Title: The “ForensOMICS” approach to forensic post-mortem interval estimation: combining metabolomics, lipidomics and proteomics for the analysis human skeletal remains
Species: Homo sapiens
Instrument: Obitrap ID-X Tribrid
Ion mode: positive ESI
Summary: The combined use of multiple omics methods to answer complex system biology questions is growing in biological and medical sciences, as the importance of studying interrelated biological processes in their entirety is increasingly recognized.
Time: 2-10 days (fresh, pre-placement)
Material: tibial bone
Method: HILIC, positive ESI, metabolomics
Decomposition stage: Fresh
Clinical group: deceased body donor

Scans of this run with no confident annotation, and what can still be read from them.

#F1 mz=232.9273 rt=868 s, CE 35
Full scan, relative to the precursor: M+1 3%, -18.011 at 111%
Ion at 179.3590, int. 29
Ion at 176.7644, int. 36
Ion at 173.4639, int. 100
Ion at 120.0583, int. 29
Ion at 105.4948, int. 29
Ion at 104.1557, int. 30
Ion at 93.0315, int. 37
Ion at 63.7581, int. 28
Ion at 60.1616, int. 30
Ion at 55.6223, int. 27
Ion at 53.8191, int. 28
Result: Ion formula probably C5H3ClNaO5S+. This ion alone may not settle the call. Some main peaks are unassigned, so the spectrum may be mixed.

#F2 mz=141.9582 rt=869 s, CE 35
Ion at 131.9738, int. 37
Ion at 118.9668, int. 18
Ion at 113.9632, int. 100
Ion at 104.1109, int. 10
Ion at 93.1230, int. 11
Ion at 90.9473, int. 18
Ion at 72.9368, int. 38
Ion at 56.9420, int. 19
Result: Likely inorganic or metal-containing ion. Confidence 0.80.

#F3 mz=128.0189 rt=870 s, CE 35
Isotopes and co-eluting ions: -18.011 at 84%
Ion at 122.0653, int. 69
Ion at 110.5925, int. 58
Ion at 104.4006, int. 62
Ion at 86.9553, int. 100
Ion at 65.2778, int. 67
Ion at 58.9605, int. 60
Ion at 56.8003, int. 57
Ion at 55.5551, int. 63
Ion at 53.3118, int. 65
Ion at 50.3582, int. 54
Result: Likely inorganic or metal-containing ion. A better scan would help confirm this. Confidence 0.78.

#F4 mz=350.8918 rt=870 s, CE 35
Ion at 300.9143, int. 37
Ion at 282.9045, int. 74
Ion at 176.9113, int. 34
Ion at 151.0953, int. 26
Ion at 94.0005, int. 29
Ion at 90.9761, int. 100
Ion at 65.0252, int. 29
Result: Likely inorganic or metal-containing ion. Confidence 0.65.

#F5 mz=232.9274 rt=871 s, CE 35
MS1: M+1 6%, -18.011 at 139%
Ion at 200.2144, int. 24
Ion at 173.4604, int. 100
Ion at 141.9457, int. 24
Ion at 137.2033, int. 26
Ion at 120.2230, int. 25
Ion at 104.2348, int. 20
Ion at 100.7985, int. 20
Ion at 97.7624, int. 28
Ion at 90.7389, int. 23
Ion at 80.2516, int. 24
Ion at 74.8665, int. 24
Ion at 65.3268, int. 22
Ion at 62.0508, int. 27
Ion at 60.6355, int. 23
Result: Ion formula probably C5H3ClNaO5S+. This ion alone may not settle the call. Some main peaks are unassigned, so the spectrum may be mixed.

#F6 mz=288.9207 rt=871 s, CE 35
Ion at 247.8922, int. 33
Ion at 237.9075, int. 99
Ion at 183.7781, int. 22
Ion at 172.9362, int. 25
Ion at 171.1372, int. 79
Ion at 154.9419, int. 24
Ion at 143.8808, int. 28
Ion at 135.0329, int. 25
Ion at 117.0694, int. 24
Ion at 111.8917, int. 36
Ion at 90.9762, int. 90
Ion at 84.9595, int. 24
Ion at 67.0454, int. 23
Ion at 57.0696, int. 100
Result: Likely inorganic or metal-containing ion. Confidence 0.65.

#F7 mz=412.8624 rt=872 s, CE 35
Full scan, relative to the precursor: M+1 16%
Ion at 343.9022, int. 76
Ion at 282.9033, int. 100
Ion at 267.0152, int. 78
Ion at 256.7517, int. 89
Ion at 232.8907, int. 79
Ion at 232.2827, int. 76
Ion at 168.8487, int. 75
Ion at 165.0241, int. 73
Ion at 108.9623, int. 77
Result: Likely inorganic or metal-containing ion. Confidence 0.65.

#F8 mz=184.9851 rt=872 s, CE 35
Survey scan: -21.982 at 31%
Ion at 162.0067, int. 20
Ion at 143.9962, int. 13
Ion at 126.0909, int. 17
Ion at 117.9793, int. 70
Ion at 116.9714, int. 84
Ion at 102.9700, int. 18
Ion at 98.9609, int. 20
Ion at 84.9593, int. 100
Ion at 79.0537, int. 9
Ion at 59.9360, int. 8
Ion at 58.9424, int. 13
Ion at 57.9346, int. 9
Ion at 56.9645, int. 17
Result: Likely inorganic or metal-containing ion. Confidence 0.80.
